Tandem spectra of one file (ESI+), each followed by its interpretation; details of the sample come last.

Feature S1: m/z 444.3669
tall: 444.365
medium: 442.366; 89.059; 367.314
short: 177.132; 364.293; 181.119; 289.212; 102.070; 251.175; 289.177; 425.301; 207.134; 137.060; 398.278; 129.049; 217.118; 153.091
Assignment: Ion formula probably C25H50NO5+. A better scan would help confirm this. It comes off at 373 s.

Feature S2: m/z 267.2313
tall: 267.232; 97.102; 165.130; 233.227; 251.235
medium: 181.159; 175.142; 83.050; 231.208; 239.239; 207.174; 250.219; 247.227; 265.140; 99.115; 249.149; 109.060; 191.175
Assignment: Ion formula probably C17H31O2+. It comes off at 374 s.

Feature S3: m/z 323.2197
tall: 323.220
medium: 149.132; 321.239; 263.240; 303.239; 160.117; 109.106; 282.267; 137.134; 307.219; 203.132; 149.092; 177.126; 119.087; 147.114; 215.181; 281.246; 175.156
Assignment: Ion formula probably C19H31O4+. A better scan would help confirm this. It comes off at 364 s.

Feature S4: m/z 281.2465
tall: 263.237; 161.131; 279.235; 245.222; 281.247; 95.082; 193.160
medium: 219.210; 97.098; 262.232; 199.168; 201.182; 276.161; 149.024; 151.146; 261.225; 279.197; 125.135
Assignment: Ion formula C18H33O2+; adduct and structure open. Much of the strong signal is not assigned to this ion. It comes off at 378 s.

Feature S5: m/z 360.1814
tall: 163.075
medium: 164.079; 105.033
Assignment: Tentatively Di(propylene glycol) dibenzoate, CC(COCC(C)OC(=O)c1ccccc1)OC(=O)c1ccccc1 (C20H22O5, [M+NH4]+). Likely class: Benzene and substituted derivatives. It comes off at 367 s.
Structure candidates for C20H22O5 [M+NH4]+, most likely first: Di(propylene glycol) dibenzoate, CC(COCC(C)OC(=O)c1ccccc1)OC(=O)c1ccccc1: 0.63; 2-(2-benzoyloxypropoxy)propyl benzoate, CC(COC(=O)c1ccccc1)OCC(C)OC(=O)c1ccccc1: 0.14; 2-(1-benzoyloxypropan-2-yloxy)propyl benzoate, CC(COC(=O)c1ccccc1)OC(C)COC(=O)c1ccccc1: 0.06; 3-(3-benzoyloxypropoxy)propyl benzoate, O=C(OCCCOCCCOC(=O)c1ccccc1)c1ccccc1: 0.04; other: 0.13
Peak formulas, by exact mass: m/z 105.033 C7H5O+; m/z 163.075 C10H11O2+

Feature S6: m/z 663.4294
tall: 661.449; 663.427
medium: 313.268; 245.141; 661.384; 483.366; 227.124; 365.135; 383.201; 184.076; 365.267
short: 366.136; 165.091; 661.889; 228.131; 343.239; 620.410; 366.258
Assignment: Ion formula probably C32H64NaO12+. Another ion of the same compound would help confirm this. Much of the strong signal is not assigned to this ion. It comes off at 381 s.

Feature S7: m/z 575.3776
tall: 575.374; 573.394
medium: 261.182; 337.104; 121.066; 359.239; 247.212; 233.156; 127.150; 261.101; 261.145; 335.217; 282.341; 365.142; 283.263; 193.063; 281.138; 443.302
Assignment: Ion formula probably C28H56NaO10+. Another ion of the same compound would help confirm this. It comes off at 382 s.

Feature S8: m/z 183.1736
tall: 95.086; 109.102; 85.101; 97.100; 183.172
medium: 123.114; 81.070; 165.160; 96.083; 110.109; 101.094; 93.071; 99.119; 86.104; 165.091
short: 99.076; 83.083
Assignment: Ion C12H23O+, likely [M+H-H2O]+ of C12H24O2; structure open. A better scan would help confirm this. It comes off at 377 s.
Structure candidates for C12H24O2 [M+H-H2O]+, most likely first: Dodecanoic acid, CCCCCCCCCCCC(=O)O: 0.23; other: 0.77
Peak formulas, by exact mass: m/z 81.070 C6H9+; m/z 85.101 C6H13+ (loss of C6H10O); m/z 95.086 C7H11+ (loss of C5H12O); m/z 97.100 C7H13+ (loss of C5H10O); m/z 183.172 C12H23O+ (precursor)

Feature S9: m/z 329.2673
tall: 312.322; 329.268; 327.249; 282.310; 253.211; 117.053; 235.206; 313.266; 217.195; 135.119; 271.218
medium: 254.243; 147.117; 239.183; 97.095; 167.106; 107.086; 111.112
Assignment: Ion formula probably C19H37O4+. Much of the strong signal is not assigned to this ion. It comes off at 378 s.

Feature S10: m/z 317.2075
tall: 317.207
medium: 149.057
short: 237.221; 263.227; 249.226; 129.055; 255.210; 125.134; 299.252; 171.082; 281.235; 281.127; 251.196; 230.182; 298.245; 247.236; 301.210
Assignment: Ion formula probably C18H30NaO3+. A better scan would help confirm this. It comes off at 374 s.

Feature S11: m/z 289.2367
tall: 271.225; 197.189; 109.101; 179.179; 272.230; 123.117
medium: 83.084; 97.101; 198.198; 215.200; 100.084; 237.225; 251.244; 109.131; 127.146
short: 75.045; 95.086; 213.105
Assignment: Tentatively the lipid MG 13:0 (C16H32O4, [M+H]+). It comes off at 365 s.
Peak formulas, by exact mass: m/z 95.086 C7H11+; m/z 97.101 C7H13+; m/z 109.101 C8H13+; m/z 123.117 C9H15+; m/z 179.179 C13H23+; m/z 197.189 C13H25O+ (loss of C3H8O3); m/z 215.200 C13H27O2+ (loss of C3H6O2); m/z 271.225 C16H31O3+ (loss of H2O)

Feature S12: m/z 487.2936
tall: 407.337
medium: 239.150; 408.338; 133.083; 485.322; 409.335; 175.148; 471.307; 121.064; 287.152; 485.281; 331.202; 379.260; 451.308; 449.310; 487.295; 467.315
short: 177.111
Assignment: Ion formula probably C30H44ClO3+. A better scan would help confirm this. Much of the strong signal is not assigned to this ion. It comes off at 371 s.

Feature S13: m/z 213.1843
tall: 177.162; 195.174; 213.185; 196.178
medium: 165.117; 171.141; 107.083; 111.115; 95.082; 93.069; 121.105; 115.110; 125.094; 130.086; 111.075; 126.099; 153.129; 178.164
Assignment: Tentatively delta-Tridecalactone, CCCCCCCCC1CCCC(=O)O1 (C13H24O2, [M+H]+). Likely class: Lactones. A better scan would help confirm this. It comes off at 373 s.
Structure candidates for C13H24O2 [M+H]+, most likely first: delta-Tridecalactone, CCCCCCCCC1CCCC(=O)O1: 0.55; 5-nonyloxolan-2-one, CCCCCCCCCC1CCC(=O)O1: 0.03; 8-hexyloxocan-2-one, CCCCCCC1CCCCCC(=O)O1: 0.03; other: 0.39
Peak formulas, by exact mass: m/z 93.069 C7H9+; m/z 177.162 C13H21+ (loss of 2 H2O); m/z 195.174 C13H23O+ (loss of H2O); m/z 213.185 C13H25O2+ (precursor)

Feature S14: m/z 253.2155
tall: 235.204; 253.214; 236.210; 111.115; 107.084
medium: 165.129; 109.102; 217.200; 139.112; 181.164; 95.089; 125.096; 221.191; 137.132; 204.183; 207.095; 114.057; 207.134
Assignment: Ion C16H29O2+, likely [M+H]+ of C16H28O2; structure open. It comes off at 379 s.

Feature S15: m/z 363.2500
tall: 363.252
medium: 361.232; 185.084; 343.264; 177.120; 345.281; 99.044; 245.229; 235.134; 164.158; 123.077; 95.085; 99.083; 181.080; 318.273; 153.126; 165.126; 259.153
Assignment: Small ions: 99.044 C5H7O2+, 95.085 C7H11+. It comes off at 379 s.

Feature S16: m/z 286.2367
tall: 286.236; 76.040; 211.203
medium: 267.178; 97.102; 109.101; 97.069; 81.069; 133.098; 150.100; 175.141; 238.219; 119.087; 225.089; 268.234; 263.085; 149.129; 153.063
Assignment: Ion formula C16H32NO3+; adduct and structure open. It comes off at 369 s.

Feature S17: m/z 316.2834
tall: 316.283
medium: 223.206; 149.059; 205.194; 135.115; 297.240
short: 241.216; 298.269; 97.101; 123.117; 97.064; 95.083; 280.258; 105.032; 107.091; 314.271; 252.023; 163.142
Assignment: Ion formula C18H38NO3+; adduct and structure open. It comes off at 380 s.

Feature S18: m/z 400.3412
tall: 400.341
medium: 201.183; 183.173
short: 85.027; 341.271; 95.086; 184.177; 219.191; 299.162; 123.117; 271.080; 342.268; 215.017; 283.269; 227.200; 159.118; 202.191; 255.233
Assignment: Ion formula C23H46NO4+; adduct and structure open. It comes off at 377 s.

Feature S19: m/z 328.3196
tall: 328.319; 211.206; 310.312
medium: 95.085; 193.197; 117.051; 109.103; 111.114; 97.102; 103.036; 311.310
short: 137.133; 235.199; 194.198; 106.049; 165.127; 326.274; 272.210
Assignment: Ion formula C20H42NO2+; adduct and structure open. It comes off at 370 s.

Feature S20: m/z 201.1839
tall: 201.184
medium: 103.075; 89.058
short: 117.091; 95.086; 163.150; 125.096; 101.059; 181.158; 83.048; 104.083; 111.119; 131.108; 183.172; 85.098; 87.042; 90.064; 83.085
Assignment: Ion C12H25O2+, likely [M+H]+ of C12H24O2; structure open. Likely class: Fatty Acyls. A better scan would help confirm this. It comes off at 377 s.
Structure candidates for C12H24O2 [M+H]+, most likely first: Dodecanoic acid, CCCCCCCCCCCC(=O)O: 0.30; other: 0.70
Peak formulas, by exact mass: m/z 83.048 C5H7O+; m/z 83.085 C6H11+; m/z 95.086 C7H11+; m/z 101.059 C5H9O2+; m/z 103.075 C5H11O2+ (loss of C7H14); m/z 117.091 C6H13O2+ (loss of C6H12); m/z 201.184 C12H25O2+ (precursor)

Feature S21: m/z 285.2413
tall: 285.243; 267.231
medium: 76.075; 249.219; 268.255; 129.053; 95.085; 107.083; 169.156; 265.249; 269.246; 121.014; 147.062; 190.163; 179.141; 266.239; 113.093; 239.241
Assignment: Losses from the precursor: H2O to 267.231. Small ions: 95.085 C7H11+, 76.075 C3H10NO+. It comes off at 376 s.

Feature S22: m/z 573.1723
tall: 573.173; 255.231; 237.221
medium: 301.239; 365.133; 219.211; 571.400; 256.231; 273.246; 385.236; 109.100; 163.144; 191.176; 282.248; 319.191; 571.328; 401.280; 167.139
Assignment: Ion formula probably C30H30NaO10+. Another ion of the same compound would help confirm this. It comes off at 365 s.

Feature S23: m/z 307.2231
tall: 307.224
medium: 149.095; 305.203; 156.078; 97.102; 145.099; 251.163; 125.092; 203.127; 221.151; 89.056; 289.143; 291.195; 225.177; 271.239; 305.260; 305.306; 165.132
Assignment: Ion formula probably C17H32NaO3+. Another ion of the same compound would help confirm this. It comes off at 377 s.

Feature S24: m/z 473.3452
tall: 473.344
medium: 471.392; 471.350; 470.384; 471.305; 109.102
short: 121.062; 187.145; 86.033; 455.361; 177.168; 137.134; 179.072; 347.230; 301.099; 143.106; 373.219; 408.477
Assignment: Ion formula probably C26H49O7+. A better scan would help confirm this. It comes off at 383 s.

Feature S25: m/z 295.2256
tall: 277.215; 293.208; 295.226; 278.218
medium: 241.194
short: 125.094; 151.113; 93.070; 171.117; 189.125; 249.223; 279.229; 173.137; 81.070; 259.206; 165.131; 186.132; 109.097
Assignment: Ion C18H31O3+, likely [M+H]+ of C18H30O3; structure open. It comes off at 373 s.
Peak formulas, by exact mass: m/z 241.194 C18H25+ (loss of 3 H2O); m/z 277.215 C18H29O2+ (loss of H2O); m/z 295.226 C18H31O3+ (precursor)

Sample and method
Organism or sample type: Homo sapiens
MS platform: maXis
Preparation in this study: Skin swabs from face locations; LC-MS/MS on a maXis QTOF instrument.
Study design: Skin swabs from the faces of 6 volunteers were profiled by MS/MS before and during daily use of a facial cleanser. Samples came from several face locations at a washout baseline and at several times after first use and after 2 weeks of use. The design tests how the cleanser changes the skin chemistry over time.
Treatment: Colgate facial cleanser
Time: day 1, 8 hours after first use
Material: facial skin swab
Title: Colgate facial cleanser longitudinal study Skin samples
